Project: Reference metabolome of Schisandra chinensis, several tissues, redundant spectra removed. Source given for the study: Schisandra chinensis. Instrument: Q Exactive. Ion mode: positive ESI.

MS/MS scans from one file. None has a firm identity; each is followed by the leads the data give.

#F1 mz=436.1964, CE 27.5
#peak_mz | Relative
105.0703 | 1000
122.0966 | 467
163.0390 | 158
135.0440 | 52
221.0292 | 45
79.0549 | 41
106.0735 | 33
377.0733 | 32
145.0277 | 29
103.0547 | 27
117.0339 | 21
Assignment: Ranked ion formulas (unconfirmed): C22H30NO8+ (81% of fragment height). Assuming C22H30NO8+: fragments: 221.0292 C7H9O8+, 163.0390 C9H7O3+, 135.0440 C8H7O2+, 105.0703 C8H9+, 79.0549 C6H7+.

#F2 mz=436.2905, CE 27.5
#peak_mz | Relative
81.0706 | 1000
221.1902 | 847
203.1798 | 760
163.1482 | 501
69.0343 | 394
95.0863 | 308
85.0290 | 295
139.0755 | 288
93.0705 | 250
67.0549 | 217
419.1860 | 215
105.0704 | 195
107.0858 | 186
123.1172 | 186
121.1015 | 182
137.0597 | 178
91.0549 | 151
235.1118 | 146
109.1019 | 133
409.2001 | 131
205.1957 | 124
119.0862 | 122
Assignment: Small ions: 163.1482 C12H19+, 123.1172 C9H15+, 121.1015 C9H13+, 119.0862 C9H11+, 107.0858 C8H11+, 105.0704 C8H9+, 93.0705 C7H9+, 91.0549 C7H7+, 85.0290 C4H5O2+.

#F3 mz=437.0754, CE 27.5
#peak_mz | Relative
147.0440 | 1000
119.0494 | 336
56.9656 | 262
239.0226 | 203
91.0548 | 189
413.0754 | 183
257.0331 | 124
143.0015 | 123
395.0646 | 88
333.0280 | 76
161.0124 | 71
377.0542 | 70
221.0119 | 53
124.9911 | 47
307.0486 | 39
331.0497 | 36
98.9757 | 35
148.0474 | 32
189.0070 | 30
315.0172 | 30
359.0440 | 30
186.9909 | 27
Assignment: Small ions: 91.0548 C7H7+. Ranked ion formulas (unconfirmed): C16H21O12S+ (80% of fragment height).

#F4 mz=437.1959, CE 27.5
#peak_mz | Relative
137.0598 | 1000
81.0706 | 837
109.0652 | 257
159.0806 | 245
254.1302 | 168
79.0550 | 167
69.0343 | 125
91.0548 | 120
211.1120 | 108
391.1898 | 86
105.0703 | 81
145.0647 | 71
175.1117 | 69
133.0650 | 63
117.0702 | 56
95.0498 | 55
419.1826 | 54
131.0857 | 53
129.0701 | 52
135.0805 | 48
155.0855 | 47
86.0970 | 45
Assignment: Ion formula probably C26H29O6+. (p = 0.79).
Fragment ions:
m/z 69.0343 C4H5O+
m/z 79.0550 C6H7+
m/z 81.0706 C6H9+
m/z 91.0548 C7H7+
m/z 95.0498 C6H7O+
m/z 105.0703 C8H9+
m/z 109.0652 C7H9O+
m/z 117.0702 C9H9+
m/z 129.0701 C10H9+
m/z 131.0857 C10H11+
m/z 133.0650 C9H9O+
m/z 135.0805 C9H11O+
m/z 137.0598 C8H9O2+
m/z 145.0647 C10H9O+
m/z 155.0855 C12H11+
m/z 159.0806 C11H11O+
m/z 175.1117 C12H15O+
m/z 211.1120 C15H15O+
m/z 254.1302 C17H18O2+•
m/z 391.1898 C25H27O4+ (loss of CH2O2)

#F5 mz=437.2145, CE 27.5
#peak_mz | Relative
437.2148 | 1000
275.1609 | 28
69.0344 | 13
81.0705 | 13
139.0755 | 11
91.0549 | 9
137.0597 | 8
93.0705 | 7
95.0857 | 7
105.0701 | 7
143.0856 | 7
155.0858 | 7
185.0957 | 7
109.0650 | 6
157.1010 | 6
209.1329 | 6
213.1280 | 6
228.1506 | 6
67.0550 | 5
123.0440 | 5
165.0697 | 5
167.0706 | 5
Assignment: Ion formula probably C21H34NaO8+. (p = 0.81).
Fragment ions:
m/z 67.0550 C5H7+
m/z 69.0344 C4H5O+
m/z 81.0705 C6H9+
m/z 91.0549 C7H7+
m/z 93.0705 C7H9+
m/z 95.0857 C7H11+
m/z 105.0701 C8H9+
m/z 109.0650 C7H9O+
m/z 123.0440 C7H7O2+
m/z 137.0597 C8H9O2+
m/z 139.0755 C8H11O2+
m/z 143.0856 C11H11+
m/z 155.0858 C12H11+
m/z 157.1010 C12H13+
m/z 165.0697 C13H9+
m/z 167.0706 C9H11O3+
m/z 185.0957 C13H13O+
m/z 209.1329 C16H17+
m/z 213.1280 C15H17O+
m/z 228.1506 C16H20O+•
m/z 437.2148 C21H34NaO8+ precursor

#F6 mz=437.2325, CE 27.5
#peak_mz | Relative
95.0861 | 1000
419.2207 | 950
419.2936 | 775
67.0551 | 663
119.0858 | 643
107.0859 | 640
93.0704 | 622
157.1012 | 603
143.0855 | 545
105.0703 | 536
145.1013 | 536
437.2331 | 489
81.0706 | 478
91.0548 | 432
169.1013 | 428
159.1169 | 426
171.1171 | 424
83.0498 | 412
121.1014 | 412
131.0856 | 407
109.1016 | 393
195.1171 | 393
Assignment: Ion formula probably C27H33O5+. (p = 0.87).
Fragment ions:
m/z 67.0551 C5H7+
m/z 81.0706 C6H9+
m/z 83.0498 C5H7O+
m/z 91.0548 C7H7+
m/z 93.0704 C7H9+
m/z 95.0861 C7H11+
m/z 105.0703 C8H9+
m/z 107.0859 C8H11+
m/z 109.1016 C8H13+
m/z 119.0858 C9H11+
m/z 121.1014 C9H13+
m/z 131.0856 C10H11+
m/z 143.0855 C11H11+
m/z 145.1013 C11H13+
m/z 157.1012 C12H13+
m/z 159.1169 C12H15+
m/z 169.1013 C13H13+
m/z 171.1171 C13H15+
m/z 195.1171 C15H15+
m/z 437.2331 C27H33O5+ precursor

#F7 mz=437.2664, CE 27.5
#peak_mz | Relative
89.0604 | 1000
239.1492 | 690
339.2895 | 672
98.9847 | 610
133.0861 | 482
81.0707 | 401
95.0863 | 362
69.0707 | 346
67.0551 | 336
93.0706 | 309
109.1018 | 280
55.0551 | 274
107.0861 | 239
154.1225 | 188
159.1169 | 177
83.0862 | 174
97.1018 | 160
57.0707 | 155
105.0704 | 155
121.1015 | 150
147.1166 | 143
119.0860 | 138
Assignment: Likely formula C21H41O7P ([M+H]+, ion C21H42O7P+). (p = 0.88).
Fragment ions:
m/z 55.0551 C4H7+
m/z 57.0707 C4H9+
m/z 67.0551 C5H7+
m/z 69.0707 C5H9+
m/z 81.0707 C6H9+
m/z 83.0862 C6H11+
m/z 89.0604 C4H9O2+
m/z 93.0706 C7H9+
m/z 95.0863 C7H11+
m/z 97.1018 C7H13+
m/z 98.9847 H4O4P+
m/z 105.0704 C8H9+
m/z 107.0861 C8H11+
m/z 109.1018 C8H13+
m/z 119.0860 C9H11+
m/z 121.1015 C9H13+
m/z 133.0861 C6H13O3+
m/z 147.1166 C11H15+
m/z 159.1169 C12H15+
m/z 339.2895 C21H39O3+ (loss of H3PO4)

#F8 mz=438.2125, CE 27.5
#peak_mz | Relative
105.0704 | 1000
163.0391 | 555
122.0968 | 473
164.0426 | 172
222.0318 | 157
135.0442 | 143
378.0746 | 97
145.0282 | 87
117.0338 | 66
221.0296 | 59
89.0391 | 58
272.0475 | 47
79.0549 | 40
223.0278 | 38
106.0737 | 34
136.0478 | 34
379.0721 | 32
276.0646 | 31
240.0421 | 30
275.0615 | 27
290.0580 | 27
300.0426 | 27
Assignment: Small ions: 122.0968 C8H12N+, 105.0704 C8H9+, 89.0391 C7H5+.

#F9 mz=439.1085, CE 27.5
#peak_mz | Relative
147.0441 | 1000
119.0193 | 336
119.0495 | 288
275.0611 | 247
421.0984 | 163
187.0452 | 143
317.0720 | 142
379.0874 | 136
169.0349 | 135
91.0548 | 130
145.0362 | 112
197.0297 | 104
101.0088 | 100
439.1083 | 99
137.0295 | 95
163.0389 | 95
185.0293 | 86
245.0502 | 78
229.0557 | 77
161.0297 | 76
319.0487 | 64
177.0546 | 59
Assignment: Neutral losses: H2O to 421.0984, C2H4O2 to 379.0874. Small ions: 91.0548 C7H7+.

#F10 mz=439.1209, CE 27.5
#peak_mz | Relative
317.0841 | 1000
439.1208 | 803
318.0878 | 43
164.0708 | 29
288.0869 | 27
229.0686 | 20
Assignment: Tentatively O=C(OC1OC(COC2OCC(O)C(O)C2O)C(O)C(O)C1O)c1ccccc1 or a related isomer (C18H24O11, [M+Na]+). Likely class: Organooxygen compounds. (p = 0.51).
Structure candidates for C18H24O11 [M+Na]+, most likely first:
O=C(OC1OC(COC2OCC(O)C(O)C2O)C(O)C(O)C1O)c1ccccc1: 31%
Paeonicluside, O=Cc1ccccc1OC1OC(COC2OCC(O)C(O)C2O)C(O)C(O)C1O: 5%
O=C(OC1OC(COC2OCC(O)(CO)C2O)C(O)C(O)C1O)c1ccccc1 (in silico): 4%
not listed: 60%
Fragment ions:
m/z 317.0841 C11H18NaO9+
m/z 439.1208 C18H24NaO11+ precursor

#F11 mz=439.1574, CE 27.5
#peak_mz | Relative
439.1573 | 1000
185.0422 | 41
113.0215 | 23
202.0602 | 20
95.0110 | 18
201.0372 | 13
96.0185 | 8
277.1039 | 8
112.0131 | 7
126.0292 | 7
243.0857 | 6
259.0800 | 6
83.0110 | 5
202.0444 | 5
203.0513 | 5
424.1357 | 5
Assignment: Tentatively COc1cc(C=CCO)ccc1OC(CO)COC1OC(CO)C(O)C(O)C1O or a related isomer (C19H28O10, [M+Na]+). (p = 0.51).
Structure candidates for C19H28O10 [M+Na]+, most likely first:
COc1cc(C=CCO)ccc1OC(CO)COC1OC(CO)C(O)C(O)C1O: 40%
not listed: 60%
Fragment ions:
m/z 83.0110 C2H4NaO2+
m/z 95.0110 C3H4NaO2+
m/z 113.0215 C3H6NaO3+
m/z 185.0422 C6H10NaO5+
m/z 201.0372 C6H10NaO6+
m/z 202.0602 C10H11NaO3+•
m/z 259.0800 C9H16NaO7+
m/z 424.1357 C18H25NaO10+•
m/z 439.1573 C19H28NaO10+ precursor

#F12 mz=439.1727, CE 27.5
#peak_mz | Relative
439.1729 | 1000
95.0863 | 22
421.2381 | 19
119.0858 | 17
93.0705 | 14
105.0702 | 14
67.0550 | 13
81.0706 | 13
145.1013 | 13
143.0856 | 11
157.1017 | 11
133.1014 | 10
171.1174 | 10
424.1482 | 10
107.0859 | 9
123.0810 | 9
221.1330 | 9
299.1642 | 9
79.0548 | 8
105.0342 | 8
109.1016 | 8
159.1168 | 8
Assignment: Ion formula probably C23H28NaO7+. (p = 0.58).
Fragment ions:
m/z 67.0550 C5H7+
m/z 79.0548 C6H7+
m/z 81.0706 C6H9+
m/z 93.0705 C7H9+
m/z 95.0863 C7H11+
m/z 105.0342 C7H5O+
m/z 105.0702 C8H9+
m/z 107.0859 C8H11+
m/z 109.1016 C8H13+
m/z 119.0858 C9H11+
m/z 123.0810 C8H11O+
m/z 133.1014 C10H13+
m/z 143.0856 C11H11+
m/z 145.1013 C11H13+
m/z 157.1017 C12H13+
m/z 159.1168 C12H15+
m/z 171.1174 C13H15+
m/z 221.1330 C17H17+
m/z 299.1642 C19H23O3+
m/z 439.1729 C23H28NaO7+ precursor

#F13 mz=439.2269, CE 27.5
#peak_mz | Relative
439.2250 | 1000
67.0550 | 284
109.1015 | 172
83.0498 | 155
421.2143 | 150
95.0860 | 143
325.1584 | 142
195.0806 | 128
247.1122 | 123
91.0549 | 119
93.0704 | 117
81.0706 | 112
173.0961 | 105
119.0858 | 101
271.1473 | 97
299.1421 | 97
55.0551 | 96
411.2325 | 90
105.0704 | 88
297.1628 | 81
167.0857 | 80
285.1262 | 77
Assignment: Ion formula probably C30H31O3+. (p = 0.69).
Fragment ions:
m/z 55.0551 C4H7+
m/z 67.0550 C5H7+
m/z 81.0706 C6H9+
m/z 83.0498 C5H7O+
m/z 91.0549 C7H7+
m/z 93.0704 C7H9+
m/z 95.0860 C7H11+
m/z 105.0704 C8H9+
m/z 109.1015 C8H13+
m/z 119.0858 C9H11+
m/z 167.0857 C13H11+
m/z 173.0961 C12H13O+
m/z 195.0806 C14H11O+
m/z 247.1122 C18H15O+
m/z 325.1584 C24H21O+
m/z 411.2325 C29H31O2+ (loss of CO)
m/z 439.2250 C30H31O3+ precursor

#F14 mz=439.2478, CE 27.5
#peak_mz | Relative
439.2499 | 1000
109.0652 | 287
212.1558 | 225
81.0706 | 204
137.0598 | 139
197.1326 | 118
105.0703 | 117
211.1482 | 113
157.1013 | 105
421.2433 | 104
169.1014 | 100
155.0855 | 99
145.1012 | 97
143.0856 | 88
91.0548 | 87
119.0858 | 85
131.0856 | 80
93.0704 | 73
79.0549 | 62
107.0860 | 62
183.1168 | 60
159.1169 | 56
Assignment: Ion formula probably C27H35O5+. (p = 0.89).
Fragment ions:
m/z 79.0549 C6H7+
m/z 81.0706 C6H9+
m/z 91.0548 C7H7+
m/z 93.0704 C7H9+
m/z 105.0703 C8H9+
m/z 107.0860 C8H11+
m/z 109.0652 C7H9O+
m/z 119.0858 C9H11+
m/z 131.0856 C10H11+
m/z 137.0598 C8H9O2+
m/z 143.0856 C11H11+
m/z 145.1012 C11H13+
m/z 155.0855 C12H11+
m/z 157.1013 C12H13+
m/z 159.1169 C12H15+
m/z 169.1014 C13H13+
m/z 183.1168 C14H15+
m/z 197.1326 C15H17+
m/z 211.1482 C16H19+
m/z 212.1558 C16H20+•
m/z 439.2499 C27H35O5+ precursor

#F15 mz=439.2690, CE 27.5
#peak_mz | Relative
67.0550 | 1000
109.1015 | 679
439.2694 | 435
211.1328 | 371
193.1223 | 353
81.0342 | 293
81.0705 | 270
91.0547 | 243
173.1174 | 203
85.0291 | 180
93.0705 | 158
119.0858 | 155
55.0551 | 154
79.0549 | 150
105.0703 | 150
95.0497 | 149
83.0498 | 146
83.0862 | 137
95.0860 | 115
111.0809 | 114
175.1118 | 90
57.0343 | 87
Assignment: Likely formula C24H38O7 ([M+H]+, ion C24H39O7+). (p = 0.75).
Fragment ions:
m/z 55.0551 C4H7+
m/z 57.0343 C3H5O+
m/z 67.0550 C5H7+
m/z 79.0549 C6H7+
m/z 81.0342 C5H5O+
m/z 81.0705 C6H9+
m/z 83.0498 C5H7O+
m/z 83.0862 C6H11+
m/z 85.0291 C4H5O2+
m/z 91.0547 C7H7+
m/z 93.0705 C7H9+
m/z 95.0497 C6H7O+
m/z 95.0860 C7H11+
m/z 105.0703 C8H9+
m/z 109.1015 C8H13+
m/z 111.0809 C7H11O+
m/z 119.0858 C9H11+
m/z 173.1174 C9H17O3+
m/z 175.1118 C12H15O+
m/z 193.1223 C12H17O2+
m/z 211.1328 C12H19O3+
m/z 439.2694 C24H39O7+ precursor
